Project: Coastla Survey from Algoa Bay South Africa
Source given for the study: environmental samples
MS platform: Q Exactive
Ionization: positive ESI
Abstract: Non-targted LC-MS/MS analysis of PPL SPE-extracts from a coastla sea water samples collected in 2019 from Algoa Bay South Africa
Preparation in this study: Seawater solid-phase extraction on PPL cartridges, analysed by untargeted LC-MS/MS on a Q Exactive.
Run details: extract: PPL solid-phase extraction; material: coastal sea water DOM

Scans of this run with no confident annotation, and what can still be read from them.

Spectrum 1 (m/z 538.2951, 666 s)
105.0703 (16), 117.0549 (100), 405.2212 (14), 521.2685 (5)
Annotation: Candidate ion formulas, none certain: C35H40NO4+ (score 0.83, explains 100%); C27H44N3O6S+ (score 0.13, explains 100%). If C35H40NO4+: assigned ions: 521.2685 C35H37O4+, 405.2212 C30H29O+, 117.0549 C5H9O3+, 105.0703 C8H9+.

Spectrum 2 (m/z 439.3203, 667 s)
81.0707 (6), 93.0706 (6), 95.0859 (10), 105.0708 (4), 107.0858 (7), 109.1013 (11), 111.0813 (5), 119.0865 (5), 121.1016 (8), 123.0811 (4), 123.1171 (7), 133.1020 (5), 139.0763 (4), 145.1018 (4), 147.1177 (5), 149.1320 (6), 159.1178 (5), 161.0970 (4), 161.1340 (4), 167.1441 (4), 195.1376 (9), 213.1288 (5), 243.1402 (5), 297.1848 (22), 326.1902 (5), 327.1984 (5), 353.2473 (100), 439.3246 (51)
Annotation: Candidate ion formulas, none certain: C29H43O3+ (score 0.82, explains 66%). If C29H43O3+: fragment formulas: 353.2473 C24H33O2+, 297.1848 C20H25O2+, 195.1376 C12H19O2+, 149.1320 C11H17+, 147.1177 C11H15+, 123.1171 C9H15+, 123.0811 C8H11O+, 119.0865 C9H11+, 111.0813 C7H11O+, 109.1013 C8H13+, 107.0858 C8H11+, 105.0708 C8H9+, 95.0859 C7H11+, 93.0706 C7H9+, 81.0707 C6H9+.

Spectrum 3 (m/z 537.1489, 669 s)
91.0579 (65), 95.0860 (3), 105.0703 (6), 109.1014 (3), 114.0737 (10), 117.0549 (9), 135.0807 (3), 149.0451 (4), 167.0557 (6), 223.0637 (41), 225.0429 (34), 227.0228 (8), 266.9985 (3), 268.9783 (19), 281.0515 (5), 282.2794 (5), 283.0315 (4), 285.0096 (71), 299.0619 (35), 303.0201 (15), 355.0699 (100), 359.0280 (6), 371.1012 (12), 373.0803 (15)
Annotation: Reads as siloxane background ion. Confidence 0.95.

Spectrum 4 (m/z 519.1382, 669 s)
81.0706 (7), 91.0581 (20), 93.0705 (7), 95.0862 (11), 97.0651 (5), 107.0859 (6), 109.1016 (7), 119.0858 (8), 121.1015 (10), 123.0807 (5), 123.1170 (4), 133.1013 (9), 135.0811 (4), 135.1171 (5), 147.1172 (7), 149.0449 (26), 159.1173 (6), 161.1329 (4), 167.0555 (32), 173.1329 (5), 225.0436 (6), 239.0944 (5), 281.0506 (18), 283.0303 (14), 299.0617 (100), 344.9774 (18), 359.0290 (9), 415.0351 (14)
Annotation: Fragments with one fitting formula: 173.1329 C13H17+, 149.0449 C5H9O5+, 147.1172 C11H15+, 135.1171 C10H15+, 123.0807 C8H11O+, 119.0858 C9H11+, 109.1016 C8H13+, 107.0859 C8H11+, 95.0862 C7H11+, 93.0705 C7H9+, 81.0706 C6H9+.

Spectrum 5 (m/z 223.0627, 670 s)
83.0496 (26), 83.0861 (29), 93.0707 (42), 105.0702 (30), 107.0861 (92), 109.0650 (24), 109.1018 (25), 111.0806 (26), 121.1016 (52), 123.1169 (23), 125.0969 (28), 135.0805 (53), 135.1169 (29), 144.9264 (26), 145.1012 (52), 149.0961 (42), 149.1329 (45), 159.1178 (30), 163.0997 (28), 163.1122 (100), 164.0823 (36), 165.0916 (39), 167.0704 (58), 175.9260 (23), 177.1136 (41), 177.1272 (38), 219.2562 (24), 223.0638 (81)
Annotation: Fragments with one fitting formula: 111.0806 C7H11O+, 109.0650 C7H9O+, 107.0861 C8H11+, 105.0702 C8H9+, 83.0861 C6H11+, 83.0496 C5H7O+.

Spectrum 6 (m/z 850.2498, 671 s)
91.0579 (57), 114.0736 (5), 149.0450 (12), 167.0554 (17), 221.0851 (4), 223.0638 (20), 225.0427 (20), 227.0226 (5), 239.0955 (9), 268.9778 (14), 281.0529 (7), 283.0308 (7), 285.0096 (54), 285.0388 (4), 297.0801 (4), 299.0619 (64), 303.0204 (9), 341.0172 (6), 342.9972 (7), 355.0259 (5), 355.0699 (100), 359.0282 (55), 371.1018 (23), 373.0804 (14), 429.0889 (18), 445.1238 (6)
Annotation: Reads as siloxane background ion. Confidence 0.95.

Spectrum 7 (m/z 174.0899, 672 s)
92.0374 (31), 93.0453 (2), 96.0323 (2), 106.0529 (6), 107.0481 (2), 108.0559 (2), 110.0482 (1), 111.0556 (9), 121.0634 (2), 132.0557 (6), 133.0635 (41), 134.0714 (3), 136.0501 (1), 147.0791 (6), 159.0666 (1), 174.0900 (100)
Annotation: Neutral losses: HCN to 147.0791. Fragments with one fitting formula: 134.0714 C7H8N3+, 132.0557 C7H6N3+.

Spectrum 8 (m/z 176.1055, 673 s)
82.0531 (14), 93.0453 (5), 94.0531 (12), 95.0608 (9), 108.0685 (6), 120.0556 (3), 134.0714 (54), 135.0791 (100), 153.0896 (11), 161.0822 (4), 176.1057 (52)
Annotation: Fragments with one fitting formula: 134.0714 C7H8N3+.

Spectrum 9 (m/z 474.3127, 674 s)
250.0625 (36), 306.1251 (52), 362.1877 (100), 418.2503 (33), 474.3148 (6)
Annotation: Tentative composition C28H45NO3P+. Confidence 0.72.
Ranked candidates for C28H44NO3P [M+H]+: CC(C)(C)c1ccc(OP(N)(=O)Oc2ccc(C(C)(C)C)cc2C(C)(C)C)c(C(C)(C)C)c1 (in silico) (0.18) | other (0.82)
Annotated peaks: 474.3148 = C28H45NO3P+ (precursor) | 418.2503 = C24H37NO3P+ loss of C4H8 | 362.1877 = C20H29NO3P+ | 306.1251 = C16H21NO3P+ | 250.0625 = C12H13NO3P+

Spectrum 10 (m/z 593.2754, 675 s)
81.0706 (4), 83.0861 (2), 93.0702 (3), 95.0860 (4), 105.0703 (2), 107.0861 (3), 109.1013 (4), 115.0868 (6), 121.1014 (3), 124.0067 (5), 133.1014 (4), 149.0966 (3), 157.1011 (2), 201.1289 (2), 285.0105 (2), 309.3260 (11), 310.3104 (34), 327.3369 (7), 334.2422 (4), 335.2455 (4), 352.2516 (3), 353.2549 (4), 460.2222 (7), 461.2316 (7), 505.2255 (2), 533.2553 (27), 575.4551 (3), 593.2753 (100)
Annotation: Tentative composition C35H37N4O5+. A better scan would help confirm this. Confidence 0.73.
Annotated peaks: 593.2753 = C35H37N4O5+ (precursor) | 533.2553 = C33H33N4O3+ loss of C2H4O2 | 460.2222 = C27H30N3O4+ | 334.2422 = C23H30N2+• | 157.1011 = C12H13+ | 149.0966 = C10H13O+ | 115.0868 = C5H11N2O+ | 109.1013 = C8H13+ | 107.0861 = C8H11+ | 105.0703 = C8H9+ | 95.0860 = C7H11+ | 93.0702 = C7H9+ | 83.0861 = C6H11+ | 81.0706 = C6H9+

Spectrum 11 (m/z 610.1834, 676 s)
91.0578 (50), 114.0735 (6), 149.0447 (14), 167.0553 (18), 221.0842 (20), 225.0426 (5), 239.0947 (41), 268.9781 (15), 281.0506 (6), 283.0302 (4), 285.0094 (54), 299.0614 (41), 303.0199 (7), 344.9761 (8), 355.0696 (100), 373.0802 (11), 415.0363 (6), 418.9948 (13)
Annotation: Reads as siloxane background ion. Confidence 0.95.

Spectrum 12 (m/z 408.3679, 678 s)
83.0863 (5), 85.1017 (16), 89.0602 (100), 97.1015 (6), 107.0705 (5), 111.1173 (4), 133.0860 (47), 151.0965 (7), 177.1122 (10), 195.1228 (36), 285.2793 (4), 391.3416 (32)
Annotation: Tentatively 2-[2-[2-(2-tetradecoxyethoxy)ethoxy]ethoxy]ethanol, CCCCCCCCCCCCCCOCCOCCOCCOCCO or a related isomer (C22H46O5, [M+NH4]+). Confidence 0.69.
Ranked candidates for C22H46O5 [M+NH4]+: 2-[2-[2-(2-tetradecoxyethoxy)ethoxy]ethoxy]ethanol, CCCCCCCCCCCCCCOCCOCCOCCOCCO (0.69) | other (0.31)
Annotated peaks: 391.3416 = C22H47O5+ loss of NH3 | 195.1228 = C8H19O5+ | 151.0965 = C6H15O4+ | 107.0705 = C4H11O3+ | 97.1015 = C7H13+ | 85.1017 = C6H13+ | 83.0863 = C6H11+

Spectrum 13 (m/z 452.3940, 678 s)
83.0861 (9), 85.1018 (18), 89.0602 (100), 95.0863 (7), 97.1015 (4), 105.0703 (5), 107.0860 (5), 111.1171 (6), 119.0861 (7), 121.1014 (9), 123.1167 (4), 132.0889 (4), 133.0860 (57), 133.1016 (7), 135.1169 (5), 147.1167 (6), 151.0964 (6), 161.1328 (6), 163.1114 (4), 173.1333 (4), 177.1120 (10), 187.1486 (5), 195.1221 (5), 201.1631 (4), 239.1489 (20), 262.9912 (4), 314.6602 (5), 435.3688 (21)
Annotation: Tentatively CCCCCCCCCCCCCCOCCOCCOCCOCCOCCO or a related isomer (C24H50O6, [M+NH4]+). Class: Organooxygen compounds. Confidence 0.52.
Ranked candidates for C24H50O6 [M+NH4]+: CCCCCCCCCCCCCCOCCOCCOCCOCCOCCO (0.22) | other (0.78)
Annotated peaks: 435.3688 = C24H51O6+ loss of NH3 | 239.1489 = C10H23O6+ | 201.1631 = C15H21+ | 195.1221 = C8H19O5+ | 187.1486 = C14H19+ | 161.1328 = C12H17+ | 151.0964 = C6H15O4+ | 147.1167 = C11H15+ | 135.1169 = C10H15+ | 119.0861 = C9H11+ | 111.1171 = C8H15+ | 107.0860 = C8H11+ | 105.0703 = C8H9+ | 97.1015 = C7H13+ | 95.0863 = C7H11+ | 85.1018 = C6H13+ | 83.0861 = C6H11+

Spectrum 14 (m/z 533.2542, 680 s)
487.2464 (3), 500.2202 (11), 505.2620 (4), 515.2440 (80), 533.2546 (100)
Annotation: C33H33N4O3+; most likely C33H32N4O3 as [M+H]+. No structure assigned. Confidence 0.79.
Annotated peaks: 533.2546 = C33H33N4O3+ (precursor) | 515.2440 = C33H31N4O2+ loss of H2O | 505.2620 = C32H33N4O2+ loss of CO | 500.2202 = C32H28N4O2+•

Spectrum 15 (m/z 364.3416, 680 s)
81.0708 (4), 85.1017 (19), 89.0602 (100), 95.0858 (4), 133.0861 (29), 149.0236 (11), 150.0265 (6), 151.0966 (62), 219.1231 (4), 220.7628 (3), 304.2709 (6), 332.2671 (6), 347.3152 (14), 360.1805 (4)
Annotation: Tentatively 2-[2-(2-tetradecoxyethoxy)ethoxy]ethanol, CCCCCCCCCCCCCCOCCOCCOCCO or a related isomer (C20H42O4, [M+NH4]+). Confidence 0.59.
Ranked candidates for C20H42O4 [M+NH4]+: 2-[2-(2-tetradecoxyethoxy)ethoxy]ethanol, CCCCCCCCCCCCCCOCCOCCOCCO (0.59) | other (0.41)
Annotated peaks: 347.3152 = C20H43O4+ loss of NH3 | 151.0966 = C6H15O4+ | 95.0858 = C7H11+ | 85.1017 = C6H13+

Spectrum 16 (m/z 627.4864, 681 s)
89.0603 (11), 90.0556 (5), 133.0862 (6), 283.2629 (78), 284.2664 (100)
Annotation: Reads as siloxane background ion. A better scan would help confirm this. Confidence 0.93.

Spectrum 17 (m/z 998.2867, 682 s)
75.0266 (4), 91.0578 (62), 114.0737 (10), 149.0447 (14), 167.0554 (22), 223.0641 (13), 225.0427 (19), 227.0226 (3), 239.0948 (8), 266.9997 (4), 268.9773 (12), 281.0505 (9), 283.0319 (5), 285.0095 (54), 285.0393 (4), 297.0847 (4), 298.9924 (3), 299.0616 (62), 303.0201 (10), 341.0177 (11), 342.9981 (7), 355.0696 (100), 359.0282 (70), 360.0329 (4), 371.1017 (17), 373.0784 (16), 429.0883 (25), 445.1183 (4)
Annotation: Reads as siloxane background ion. Confidence 0.95.

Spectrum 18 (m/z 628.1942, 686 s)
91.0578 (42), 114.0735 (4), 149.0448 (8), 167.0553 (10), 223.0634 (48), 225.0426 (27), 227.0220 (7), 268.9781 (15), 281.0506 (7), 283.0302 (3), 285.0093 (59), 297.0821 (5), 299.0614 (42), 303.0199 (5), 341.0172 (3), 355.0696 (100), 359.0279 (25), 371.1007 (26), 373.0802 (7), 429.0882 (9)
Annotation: Reads as siloxane background ion. Confidence 0.95.

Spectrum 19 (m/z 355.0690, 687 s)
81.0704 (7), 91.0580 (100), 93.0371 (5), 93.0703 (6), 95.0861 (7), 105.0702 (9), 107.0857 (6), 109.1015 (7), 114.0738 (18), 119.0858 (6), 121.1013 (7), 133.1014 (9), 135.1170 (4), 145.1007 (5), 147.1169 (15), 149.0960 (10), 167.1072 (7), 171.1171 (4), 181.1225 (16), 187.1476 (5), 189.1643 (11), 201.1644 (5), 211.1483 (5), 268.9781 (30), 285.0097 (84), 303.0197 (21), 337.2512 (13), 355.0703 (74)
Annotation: Fragments with one fitting formula: 167.1072 C10H15O2+, 149.0960 C10H13O+, 147.1169 C11H15+, 119.0858 C9H11+, 109.1015 C8H13+, 107.0857 C8H11+, 105.0702 C8H9+, 95.0861 C7H11+, 93.0703 C7H9+, 81.0704 C6H9+.
